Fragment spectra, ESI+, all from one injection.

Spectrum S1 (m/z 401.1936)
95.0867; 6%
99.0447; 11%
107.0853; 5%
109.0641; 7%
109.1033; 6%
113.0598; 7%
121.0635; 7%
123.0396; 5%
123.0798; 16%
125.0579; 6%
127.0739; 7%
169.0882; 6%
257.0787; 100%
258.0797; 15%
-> Ion formula probably C21H30NaO6+. Confidence 0.90. tR 5.2 min.
Fragment ions: 99.0447 C5H7O2+ | 107.0853 C8H11+ | 109.0641 C7H9O+ | 113.0598 C6H9O2+ | 125.0579 C5H10NaO2+ | 257.0787 C13H14NaO4+
Chance of each structure for C21H30O6 [M+Na]+: CCCCCCCCCC(=CC1=C(C)C(=O)C(OC)=C(OC)C1=O)C(=O)O: 0.10 | not listed: 0.90

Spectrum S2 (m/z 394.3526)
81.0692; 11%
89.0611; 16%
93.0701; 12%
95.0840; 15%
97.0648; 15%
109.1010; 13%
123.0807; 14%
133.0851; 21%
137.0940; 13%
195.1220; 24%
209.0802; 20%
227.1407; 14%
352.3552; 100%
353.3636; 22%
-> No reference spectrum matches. No confident formula. Low-mass fragments fit 109.1010 C8H13+, 97.0648 C6H9O+, 93.0701 C7H9+, 81.0692 C6H9+. tR 5.7 min.

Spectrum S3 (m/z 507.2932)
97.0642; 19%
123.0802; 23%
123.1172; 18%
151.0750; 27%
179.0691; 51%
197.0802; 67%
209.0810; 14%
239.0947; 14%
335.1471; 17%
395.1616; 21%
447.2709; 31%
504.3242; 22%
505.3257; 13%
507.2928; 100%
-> Ion formula probably C26H44NaO8+. Confidence 0.77. tR 6.1 min.
Fragment ions: 97.0642 C6H9O+ | 123.1172 C9H15+ | 151.0750 C9H11O2+ | 179.0691 C10H11O3+ | 197.0802 C10H13O4+ | 209.0810 C11H13O4+ | 335.1471 C16H24NaO6+ | 447.2709 C24H40NaO6+ loss of C2H4O2 | 507.2928 precursor

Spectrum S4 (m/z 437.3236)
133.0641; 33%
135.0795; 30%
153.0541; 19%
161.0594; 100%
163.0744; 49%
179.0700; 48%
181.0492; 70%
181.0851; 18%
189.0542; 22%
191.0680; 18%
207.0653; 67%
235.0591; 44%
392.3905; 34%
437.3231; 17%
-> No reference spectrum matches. Formula candidates: C24H46NaO5+ (score 0.09, explains 67%). Low-mass fragments fit 153.0541 C8H9O3+. tR 6.4 min.

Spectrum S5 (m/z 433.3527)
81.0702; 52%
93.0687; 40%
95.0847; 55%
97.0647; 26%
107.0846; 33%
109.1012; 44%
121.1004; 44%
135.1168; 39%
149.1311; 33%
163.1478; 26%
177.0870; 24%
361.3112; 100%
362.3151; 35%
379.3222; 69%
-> Likely formula C24H48O6 ([M+H]+, ion C24H49O6+). Confidence 0.73. tR 4.5 min.
Fragment ions: 81.0702 C6H9+ | 93.0687 C7H9+ | 95.0847 C7H11+ | 97.0647 C6H9O+ | 107.0846 C8H11+ | 109.1012 C8H13+ | 121.1004 C9H13+ | 135.1168 C10H15+ | 163.1478 C12H19+
Chance of each structure for C24H48O6 [M+H]+: CCCCCCCC(O)C(O)CCC(O)C(O)CCCCCCCCCCC(=O)O (in silico): 0.06 | Tetrasclerol F, CCCCCCCCCC(O)C(O)CCC(O)C(O)CCCCCCCCC(=O)O: 0.04 | not listed: 0.90

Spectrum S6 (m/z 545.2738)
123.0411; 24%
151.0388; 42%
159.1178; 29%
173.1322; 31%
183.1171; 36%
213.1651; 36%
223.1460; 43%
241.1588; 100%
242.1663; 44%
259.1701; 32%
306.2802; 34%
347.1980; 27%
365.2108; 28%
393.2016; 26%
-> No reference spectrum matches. No confident formula. Mass differences fit C6H12O6 to 365.2108. Low-mass fragments fit 173.1322 C13H17+. tR 4.5 min.

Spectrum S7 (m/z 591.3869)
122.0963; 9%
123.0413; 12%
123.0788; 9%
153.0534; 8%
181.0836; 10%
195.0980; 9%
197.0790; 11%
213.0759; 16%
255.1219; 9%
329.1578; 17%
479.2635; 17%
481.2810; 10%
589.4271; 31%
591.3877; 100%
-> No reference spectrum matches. No confident formula. Low-mass fragments fit 122.0963 C8H12N+. tR 7.0 min.

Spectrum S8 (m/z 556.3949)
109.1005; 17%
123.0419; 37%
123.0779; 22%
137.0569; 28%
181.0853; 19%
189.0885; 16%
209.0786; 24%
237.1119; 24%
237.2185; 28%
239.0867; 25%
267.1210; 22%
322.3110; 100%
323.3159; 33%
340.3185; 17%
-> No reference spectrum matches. No confident formula. Low-mass fragments fit 109.1005 C8H13+. tR 5.3 min.

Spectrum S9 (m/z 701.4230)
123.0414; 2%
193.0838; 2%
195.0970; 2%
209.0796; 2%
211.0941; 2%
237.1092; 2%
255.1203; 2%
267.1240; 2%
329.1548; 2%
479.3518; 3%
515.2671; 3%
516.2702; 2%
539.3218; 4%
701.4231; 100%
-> Ion formula probably C38H62NaO10+. Confidence 0.57. tR 4.7 min.
Fragment ions: 193.0838 C9H14NaO3+ | 209.0796 C11H13O4+ | 211.0941 C9H16NaO4+ | 237.1092 C11H18NaO4+ | 255.1203 C11H20NaO5+ | 479.3518 C32H47O3+ | 516.2702 C27H41NaO8+• | 539.3218 C29H47O9+ | 701.4231 precursor
Chance of each structure for C38H62O10 [M+Na]+: Cumingianoside F, CC(=O)OCC1OC(OC2CC3C(C)(C)C(O)CCC3(C)C3CCC45CC4(CCC5C(C)CC(O)C4OC4(C)C)C23C)C(O)C(O)C1O: 0.19 | not listed: 0.81

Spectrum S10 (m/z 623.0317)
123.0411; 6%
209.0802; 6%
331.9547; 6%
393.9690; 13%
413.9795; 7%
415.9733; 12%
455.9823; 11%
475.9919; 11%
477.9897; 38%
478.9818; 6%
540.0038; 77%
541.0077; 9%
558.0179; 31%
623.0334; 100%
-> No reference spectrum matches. No confident formula. tR 5.8 min.

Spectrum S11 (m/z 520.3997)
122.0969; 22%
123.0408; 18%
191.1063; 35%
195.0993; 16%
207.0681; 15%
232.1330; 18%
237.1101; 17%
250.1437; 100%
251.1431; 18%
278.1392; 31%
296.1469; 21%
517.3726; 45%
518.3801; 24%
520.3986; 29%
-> Ion formula probably C31H54NO5+. Confidence 0.57. tR 7.1 min.
Fragment ions: 122.0969 C8H12N+ | 191.1063 C12H15O2+ | 232.1330 C14H18NO2+ | 250.1437 C14H20NO3+ | 251.1431 C18H19O+ | 278.1392 C15H20NO4+ | 520.3986 precursor

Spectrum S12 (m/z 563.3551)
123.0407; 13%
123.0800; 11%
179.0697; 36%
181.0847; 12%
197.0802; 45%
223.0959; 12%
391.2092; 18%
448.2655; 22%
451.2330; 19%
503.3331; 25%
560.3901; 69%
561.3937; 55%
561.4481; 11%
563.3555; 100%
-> Ion formula probably C30H52NaO8+. Confidence 0.71. tR 6.7 min.
Fragment ions: 179.0697 C10H11O3+ | 181.0847 C10H13O3+ | 197.0802 C10H13O4+ | 223.0959 C12H15O4+ | 391.2092 C20H32NaO6+ | 503.3331 C28H48NaO6+ loss of C2H4O2 | 563.3555 precursor

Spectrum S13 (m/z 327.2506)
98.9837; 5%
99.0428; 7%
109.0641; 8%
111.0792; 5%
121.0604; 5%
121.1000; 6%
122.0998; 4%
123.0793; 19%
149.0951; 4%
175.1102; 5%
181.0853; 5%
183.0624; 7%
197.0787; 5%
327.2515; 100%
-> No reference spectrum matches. No confident formula. tR 5.4 min.

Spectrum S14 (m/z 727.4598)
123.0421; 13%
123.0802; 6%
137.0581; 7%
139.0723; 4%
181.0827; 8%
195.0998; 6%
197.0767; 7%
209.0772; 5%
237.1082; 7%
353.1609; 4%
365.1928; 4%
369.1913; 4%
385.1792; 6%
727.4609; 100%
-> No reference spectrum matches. No confident formula. tR 5.4 min.

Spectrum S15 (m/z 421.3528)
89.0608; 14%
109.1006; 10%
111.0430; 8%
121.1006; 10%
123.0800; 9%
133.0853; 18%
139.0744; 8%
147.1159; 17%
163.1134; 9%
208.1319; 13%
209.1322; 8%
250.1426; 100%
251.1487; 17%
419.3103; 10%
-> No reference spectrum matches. No confident formula. Low-mass fragments fit 133.0853 C6H13O3+, 121.1006 C9H13+, 109.1006 C8H13+. Possible markers: 133.0853 (polyethylene glycol unit). tR 5.7 min.

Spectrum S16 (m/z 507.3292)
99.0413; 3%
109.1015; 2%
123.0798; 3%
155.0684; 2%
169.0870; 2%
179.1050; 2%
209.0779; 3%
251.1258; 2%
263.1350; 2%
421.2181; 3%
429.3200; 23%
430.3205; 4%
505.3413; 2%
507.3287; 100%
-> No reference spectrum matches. No confident formula. Low-mass fragments fit 109.1015 C8H13+. tR 5.5 min.

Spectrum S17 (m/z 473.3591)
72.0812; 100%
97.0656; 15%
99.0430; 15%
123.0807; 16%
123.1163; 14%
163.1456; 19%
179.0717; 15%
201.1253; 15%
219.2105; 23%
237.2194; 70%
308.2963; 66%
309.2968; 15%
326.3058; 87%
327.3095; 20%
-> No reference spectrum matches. No confident formula. Low-mass fragments fit 123.1163 C9H15+, 72.0812 C4H10N+. tR 5.2 min.

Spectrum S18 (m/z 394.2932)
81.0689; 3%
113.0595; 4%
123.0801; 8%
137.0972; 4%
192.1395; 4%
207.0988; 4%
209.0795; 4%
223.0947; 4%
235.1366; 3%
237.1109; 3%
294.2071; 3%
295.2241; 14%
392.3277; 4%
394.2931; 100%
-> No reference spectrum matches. No confident formula. Low-mass fragments fit 113.0595 C6H9O2+. tR 5.5 min.

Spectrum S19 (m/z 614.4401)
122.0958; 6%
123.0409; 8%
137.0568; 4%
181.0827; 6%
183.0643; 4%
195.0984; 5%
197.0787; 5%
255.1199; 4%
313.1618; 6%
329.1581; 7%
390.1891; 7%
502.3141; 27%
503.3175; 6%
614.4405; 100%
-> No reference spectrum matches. No confident formula. Low-mass fragments fit 122.0958 C8H12N+. tR 7.2 min.

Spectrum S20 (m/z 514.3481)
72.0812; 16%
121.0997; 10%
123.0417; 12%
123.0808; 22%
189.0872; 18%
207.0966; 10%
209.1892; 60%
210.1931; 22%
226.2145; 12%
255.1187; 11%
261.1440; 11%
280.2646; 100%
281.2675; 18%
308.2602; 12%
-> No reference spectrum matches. No confident formula. Low-mass fragments fit 72.0812 C4H10N+. tR 4.7 min.

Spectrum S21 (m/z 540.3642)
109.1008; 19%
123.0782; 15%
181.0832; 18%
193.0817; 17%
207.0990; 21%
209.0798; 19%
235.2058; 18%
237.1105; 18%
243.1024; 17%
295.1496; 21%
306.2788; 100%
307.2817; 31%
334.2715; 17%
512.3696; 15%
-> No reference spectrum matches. No confident formula. Mass differences fit CO to 512.3696. Low-mass fragments fit 109.1008 C8H13+. tR 5.0 min.

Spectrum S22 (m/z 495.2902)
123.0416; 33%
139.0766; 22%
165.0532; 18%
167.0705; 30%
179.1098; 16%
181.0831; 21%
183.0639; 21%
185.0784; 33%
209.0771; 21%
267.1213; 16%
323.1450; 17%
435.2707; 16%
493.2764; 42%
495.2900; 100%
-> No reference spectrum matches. No confident formula. Low-mass fragments fit 167.0705 C9H11O3+. tR 5.9 min.

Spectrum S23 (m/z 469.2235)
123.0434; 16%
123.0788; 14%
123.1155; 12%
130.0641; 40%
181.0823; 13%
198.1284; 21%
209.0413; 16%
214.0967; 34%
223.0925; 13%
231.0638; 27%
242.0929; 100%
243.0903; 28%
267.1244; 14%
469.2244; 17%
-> Ion formula probably C28H29N4O3+. Confidence 0.58. tR 4.7 min.
Fragment ions: 130.0641 C9H8N+ | 214.0967 C12H12N3O+ | 231.0638 C11H9N3O3+• | 242.0929 C15H14O3+• | 243.0903 C17H11N2+ | 267.1244 C15H15N4O+ | 469.2244 precursor
Chance of each structure for C28H28N4O3 [M+H]+: 5-N-Acetylardeemin, C=CC(C)(C)C12CC3c4nc5ccccc5c(=O)n4C(C)C(=O)N3C1N(C(C)=O)c1ccccc12: 0.43 | not listed: 0.57

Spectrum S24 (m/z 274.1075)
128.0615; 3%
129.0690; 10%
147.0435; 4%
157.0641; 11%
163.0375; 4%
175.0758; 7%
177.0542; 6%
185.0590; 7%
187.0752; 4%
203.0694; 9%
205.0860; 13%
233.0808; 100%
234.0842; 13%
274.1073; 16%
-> Ion formula probably C15H16NO4+. Confidence 0.86. tR 5.5 min.
Fragment ions: 129.0690 C10H9+ | 147.0435 C9H7O2+ | 157.0641 C11H9O+ | 175.0758 C11H11O2+ loss of C4H5NO2 | 177.0542 C10H9O3+ loss of C5H7NO | 185.0590 C12H9O2+ loss of C3H7NO2 | 203.0694 C12H11O3+ loss of C3H5NO | 205.0860 C12H13O3+ loss of C3H3NO | 233.0808 C13H13O4+ loss of C2H3N | 274.1073 precursor

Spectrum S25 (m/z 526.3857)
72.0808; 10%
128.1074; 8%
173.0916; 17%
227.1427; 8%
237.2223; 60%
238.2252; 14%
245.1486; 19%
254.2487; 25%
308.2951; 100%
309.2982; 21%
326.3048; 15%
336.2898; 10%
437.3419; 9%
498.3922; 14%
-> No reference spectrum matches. No confident formula. Low-mass fragments fit 173.0916 C7H13N2O3+, 72.0808 C4H10N+. tR 5.5 min.

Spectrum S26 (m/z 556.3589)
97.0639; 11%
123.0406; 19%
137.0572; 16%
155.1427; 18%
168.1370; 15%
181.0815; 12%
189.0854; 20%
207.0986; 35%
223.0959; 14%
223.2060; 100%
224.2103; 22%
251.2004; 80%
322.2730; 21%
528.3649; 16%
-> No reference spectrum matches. No confident formula. Low-mass fragments fit 155.1427 C10H19O+. tR 4.9 min.

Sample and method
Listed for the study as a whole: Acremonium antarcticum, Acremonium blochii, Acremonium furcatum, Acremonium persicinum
Acquired on: impact HD
Study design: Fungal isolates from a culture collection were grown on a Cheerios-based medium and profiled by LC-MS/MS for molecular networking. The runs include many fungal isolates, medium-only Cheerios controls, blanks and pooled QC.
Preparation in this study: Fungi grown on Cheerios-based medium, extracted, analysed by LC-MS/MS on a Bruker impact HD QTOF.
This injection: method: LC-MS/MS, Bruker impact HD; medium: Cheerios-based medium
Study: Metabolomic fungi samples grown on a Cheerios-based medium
